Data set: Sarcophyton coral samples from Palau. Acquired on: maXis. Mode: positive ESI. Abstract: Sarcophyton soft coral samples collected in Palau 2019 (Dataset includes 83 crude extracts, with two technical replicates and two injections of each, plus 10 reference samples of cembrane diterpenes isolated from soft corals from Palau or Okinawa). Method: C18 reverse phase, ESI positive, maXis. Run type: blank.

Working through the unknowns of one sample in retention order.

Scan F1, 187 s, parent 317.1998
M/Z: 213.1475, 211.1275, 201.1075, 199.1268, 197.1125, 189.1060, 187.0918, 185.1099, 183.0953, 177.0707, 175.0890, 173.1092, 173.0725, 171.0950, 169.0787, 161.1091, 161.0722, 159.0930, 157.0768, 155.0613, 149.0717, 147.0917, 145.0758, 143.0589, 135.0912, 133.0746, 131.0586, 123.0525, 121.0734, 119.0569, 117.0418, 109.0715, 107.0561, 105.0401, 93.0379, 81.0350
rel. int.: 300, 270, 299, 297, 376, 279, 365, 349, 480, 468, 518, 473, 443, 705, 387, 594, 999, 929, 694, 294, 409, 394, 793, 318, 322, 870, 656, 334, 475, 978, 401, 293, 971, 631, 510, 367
Fragments with one fitting formula: 147.0917 C9H11N2+, 145.0758 C9H9N2+, 135.0912 C8H11N2+. No formula scored well. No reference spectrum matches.

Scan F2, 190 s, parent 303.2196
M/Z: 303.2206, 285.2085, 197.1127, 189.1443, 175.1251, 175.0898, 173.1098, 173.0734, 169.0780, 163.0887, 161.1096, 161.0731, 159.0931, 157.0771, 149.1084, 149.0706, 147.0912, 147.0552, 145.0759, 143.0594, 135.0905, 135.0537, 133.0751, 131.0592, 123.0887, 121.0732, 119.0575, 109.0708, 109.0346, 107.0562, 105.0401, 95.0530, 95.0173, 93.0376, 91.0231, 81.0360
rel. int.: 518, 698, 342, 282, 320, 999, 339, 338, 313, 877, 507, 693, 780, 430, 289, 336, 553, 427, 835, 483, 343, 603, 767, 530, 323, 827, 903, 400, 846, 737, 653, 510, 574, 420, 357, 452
Neutral losses: H2O to 285.2085. Fragments with one fitting formula: 145.0759 C9H9N2+. No formula scored well. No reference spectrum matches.

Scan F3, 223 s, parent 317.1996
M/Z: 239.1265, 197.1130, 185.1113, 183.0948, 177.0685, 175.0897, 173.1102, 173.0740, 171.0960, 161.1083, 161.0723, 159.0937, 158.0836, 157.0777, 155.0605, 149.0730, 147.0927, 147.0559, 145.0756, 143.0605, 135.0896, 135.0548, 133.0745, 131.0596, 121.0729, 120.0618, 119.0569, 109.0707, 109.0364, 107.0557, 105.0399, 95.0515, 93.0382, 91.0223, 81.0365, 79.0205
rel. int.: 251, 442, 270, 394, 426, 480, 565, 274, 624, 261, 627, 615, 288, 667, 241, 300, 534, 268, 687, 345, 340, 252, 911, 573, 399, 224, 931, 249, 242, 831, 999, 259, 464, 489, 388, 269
Fragments with one fitting formula: 145.0756 C9H9N2+, 143.0605 C9H7N2+. No formula scored well. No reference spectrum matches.

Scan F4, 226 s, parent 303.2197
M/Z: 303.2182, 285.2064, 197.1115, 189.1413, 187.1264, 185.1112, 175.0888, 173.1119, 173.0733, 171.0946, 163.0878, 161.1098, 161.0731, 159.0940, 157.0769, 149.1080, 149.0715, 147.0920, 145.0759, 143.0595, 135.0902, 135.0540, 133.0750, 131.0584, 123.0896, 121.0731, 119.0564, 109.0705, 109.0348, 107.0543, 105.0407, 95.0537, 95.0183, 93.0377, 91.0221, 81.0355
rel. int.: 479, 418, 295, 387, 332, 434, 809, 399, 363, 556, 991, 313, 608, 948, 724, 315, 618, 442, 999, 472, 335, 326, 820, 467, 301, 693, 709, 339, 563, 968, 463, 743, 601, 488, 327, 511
Fragments with one fitting formula: 147.0920 C9H11N2+, 145.0759 C9H9N2+. No formula scored well. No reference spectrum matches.

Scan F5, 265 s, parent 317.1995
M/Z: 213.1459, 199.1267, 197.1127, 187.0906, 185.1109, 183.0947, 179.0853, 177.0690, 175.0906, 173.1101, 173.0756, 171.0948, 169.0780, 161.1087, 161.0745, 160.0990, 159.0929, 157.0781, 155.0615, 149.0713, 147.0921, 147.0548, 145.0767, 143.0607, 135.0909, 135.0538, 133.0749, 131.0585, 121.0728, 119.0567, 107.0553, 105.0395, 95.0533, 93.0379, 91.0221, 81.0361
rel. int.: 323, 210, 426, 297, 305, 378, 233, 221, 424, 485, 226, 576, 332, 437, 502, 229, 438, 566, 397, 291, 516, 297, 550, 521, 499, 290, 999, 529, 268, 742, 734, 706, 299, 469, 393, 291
Fragments with one fitting formula: 147.0921 C9H11N2+, 143.0607 C9H7N2+. No formula scored well. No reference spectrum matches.

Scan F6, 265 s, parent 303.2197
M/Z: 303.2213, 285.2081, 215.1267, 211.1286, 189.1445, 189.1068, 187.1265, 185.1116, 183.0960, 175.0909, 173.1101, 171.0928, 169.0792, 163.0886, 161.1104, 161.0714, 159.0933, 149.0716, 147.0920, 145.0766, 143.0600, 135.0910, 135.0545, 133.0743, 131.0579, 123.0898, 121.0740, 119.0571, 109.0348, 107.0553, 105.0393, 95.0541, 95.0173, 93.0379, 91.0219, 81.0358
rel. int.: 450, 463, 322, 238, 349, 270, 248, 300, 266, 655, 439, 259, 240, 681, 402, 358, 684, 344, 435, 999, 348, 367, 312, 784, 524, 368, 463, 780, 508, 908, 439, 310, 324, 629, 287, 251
Neutral losses: H2O to 285.2081. Fragments with one fitting formula: 147.0920 C9H11N2+, 145.0766 C9H9N2+. No formula scored well. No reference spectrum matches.

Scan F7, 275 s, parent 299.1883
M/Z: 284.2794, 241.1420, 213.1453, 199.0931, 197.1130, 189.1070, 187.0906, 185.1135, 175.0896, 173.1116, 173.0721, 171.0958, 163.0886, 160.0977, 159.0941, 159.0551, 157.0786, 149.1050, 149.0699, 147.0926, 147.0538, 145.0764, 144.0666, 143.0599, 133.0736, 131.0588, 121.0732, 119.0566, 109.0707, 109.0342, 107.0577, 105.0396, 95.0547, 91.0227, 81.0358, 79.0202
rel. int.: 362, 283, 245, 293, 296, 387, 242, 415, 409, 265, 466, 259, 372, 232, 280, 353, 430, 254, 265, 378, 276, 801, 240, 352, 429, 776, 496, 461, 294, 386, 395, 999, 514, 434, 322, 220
Fragments with one fitting formula: 145.0764 C9H9N2+. No formula scored well. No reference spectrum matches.

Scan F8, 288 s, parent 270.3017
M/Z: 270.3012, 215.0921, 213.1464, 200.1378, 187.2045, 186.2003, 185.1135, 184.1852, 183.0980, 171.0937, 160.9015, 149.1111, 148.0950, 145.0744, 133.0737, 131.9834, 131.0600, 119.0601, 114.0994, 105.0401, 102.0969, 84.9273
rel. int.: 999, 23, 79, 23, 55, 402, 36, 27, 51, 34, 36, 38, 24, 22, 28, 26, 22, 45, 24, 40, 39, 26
No formula scored well. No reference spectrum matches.

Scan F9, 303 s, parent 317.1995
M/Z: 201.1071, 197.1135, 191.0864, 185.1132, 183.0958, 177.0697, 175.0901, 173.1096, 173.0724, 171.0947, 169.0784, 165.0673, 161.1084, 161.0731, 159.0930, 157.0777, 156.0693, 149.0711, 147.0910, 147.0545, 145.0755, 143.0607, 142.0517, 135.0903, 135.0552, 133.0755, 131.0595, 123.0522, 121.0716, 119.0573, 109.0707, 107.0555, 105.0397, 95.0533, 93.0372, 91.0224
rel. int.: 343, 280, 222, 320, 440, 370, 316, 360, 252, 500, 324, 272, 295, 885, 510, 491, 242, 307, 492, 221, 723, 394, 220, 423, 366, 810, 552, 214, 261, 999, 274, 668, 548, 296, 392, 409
Fragments with one fitting formula: 145.0755 C9H9N2+, 143.0607 C9H7N2+, 133.0755 C8H9N2+. No formula scored well. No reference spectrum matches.

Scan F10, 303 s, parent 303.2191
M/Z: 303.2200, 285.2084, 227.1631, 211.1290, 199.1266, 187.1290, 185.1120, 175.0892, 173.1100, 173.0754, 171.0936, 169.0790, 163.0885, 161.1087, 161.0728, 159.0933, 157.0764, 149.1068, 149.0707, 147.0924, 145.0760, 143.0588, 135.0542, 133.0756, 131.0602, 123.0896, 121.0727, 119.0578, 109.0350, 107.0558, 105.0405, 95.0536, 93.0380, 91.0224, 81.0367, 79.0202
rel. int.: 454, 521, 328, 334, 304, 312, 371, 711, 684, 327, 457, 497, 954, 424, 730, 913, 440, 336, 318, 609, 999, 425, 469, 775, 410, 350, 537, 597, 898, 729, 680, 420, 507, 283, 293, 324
Neutral losses: H2O to 285.2084. Fragments with one fitting formula: 157.0764 C10H9N2+, 149.1068 C9H13N2+, 145.0760 C9H9N2+, 133.0756 C8H9N2+, 131.0602 C8H7N2+. No formula scored well. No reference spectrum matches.

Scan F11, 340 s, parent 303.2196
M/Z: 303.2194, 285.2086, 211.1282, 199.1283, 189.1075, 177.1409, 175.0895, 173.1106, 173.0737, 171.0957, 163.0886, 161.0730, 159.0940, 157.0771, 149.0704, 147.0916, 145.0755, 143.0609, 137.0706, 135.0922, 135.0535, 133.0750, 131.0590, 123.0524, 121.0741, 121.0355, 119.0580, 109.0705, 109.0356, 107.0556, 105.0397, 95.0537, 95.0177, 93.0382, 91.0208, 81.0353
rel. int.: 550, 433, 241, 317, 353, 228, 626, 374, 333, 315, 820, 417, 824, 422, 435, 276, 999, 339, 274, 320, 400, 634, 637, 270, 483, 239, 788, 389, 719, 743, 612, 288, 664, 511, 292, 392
Neutral losses: H2O to 285.2086. Fragments with one fitting formula: 147.0916 C9H11N2+, 143.0609 C9H7N2+, 135.0922 C8H11N2+. No formula scored well. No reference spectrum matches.

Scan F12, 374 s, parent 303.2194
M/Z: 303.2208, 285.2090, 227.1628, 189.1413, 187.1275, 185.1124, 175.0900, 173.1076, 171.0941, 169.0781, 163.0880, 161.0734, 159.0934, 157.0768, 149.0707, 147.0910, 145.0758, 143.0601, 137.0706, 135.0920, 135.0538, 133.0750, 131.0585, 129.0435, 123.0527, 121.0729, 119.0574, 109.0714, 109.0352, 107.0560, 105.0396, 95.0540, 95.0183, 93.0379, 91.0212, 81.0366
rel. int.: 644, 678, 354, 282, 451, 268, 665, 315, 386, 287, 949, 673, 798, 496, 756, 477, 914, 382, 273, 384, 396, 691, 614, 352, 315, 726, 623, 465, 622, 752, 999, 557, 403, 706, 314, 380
Neutral losses: H2O to 285.2090. Fragments with one fitting formula: 173.1076 C11H13N2+, 145.0758 C9H9N2+, 143.0601 C9H7N2+, 137.0706 C7H9N2O+, 135.0920 C8H11N2+. No formula scored well. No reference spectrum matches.

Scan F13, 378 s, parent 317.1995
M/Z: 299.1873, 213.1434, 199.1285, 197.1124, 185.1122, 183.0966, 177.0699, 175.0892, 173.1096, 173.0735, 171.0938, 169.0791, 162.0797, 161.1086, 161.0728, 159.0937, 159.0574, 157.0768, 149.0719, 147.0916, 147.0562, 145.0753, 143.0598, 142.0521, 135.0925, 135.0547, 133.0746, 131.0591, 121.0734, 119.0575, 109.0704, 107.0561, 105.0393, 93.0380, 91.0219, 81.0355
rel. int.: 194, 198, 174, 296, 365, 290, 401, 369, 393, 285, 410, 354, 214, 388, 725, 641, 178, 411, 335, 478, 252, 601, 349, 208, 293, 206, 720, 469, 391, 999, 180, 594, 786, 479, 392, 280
Neutral losses: H2O to 299.1873. Fragments with one fitting formula: 147.0916 C9H11N2+. No formula scored well. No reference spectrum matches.

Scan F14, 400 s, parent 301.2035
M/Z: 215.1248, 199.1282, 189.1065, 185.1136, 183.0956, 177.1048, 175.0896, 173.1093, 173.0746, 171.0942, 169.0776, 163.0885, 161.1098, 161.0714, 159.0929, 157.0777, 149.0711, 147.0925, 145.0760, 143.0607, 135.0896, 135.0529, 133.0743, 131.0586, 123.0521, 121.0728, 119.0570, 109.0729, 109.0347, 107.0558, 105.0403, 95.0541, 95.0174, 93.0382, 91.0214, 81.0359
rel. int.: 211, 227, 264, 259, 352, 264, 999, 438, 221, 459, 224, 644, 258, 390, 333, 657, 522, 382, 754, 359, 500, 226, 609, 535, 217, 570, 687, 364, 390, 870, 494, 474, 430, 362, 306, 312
Fragments with one fitting formula: 145.0760 C9H9N2+, 143.0607 C9H7N2+. No formula scored well. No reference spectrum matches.

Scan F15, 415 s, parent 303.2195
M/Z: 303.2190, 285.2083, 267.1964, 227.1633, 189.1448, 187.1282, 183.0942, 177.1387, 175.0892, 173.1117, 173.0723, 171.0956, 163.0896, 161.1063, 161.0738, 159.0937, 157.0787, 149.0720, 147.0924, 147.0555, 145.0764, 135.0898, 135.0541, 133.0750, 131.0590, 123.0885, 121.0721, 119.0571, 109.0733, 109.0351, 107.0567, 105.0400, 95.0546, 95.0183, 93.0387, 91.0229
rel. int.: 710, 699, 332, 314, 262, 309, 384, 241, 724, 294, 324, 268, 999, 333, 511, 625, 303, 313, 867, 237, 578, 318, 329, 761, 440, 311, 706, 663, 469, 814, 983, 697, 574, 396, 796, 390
Neutral losses: H2O to 285.2083. Fragments with one fitting formula: 145.0764 C9H9N2+. No formula scored well. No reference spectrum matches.

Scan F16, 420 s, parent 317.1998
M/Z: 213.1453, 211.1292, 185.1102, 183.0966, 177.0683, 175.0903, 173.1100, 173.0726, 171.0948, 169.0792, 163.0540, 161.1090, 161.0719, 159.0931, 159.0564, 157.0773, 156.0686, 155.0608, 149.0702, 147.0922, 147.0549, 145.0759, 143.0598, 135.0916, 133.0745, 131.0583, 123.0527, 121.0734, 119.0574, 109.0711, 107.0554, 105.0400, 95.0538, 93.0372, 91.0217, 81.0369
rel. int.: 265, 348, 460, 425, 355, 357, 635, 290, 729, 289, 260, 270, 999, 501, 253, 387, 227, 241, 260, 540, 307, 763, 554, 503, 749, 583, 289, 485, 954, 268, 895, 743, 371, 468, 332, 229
Fragments with one fitting formula: 155.0608 C10H7N2+, 147.0922 C9H11N2+, 145.0759 C9H9N2+, 143.0598 C9H7N2+, 135.0916 C8H11N2+. No formula scored well. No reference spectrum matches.
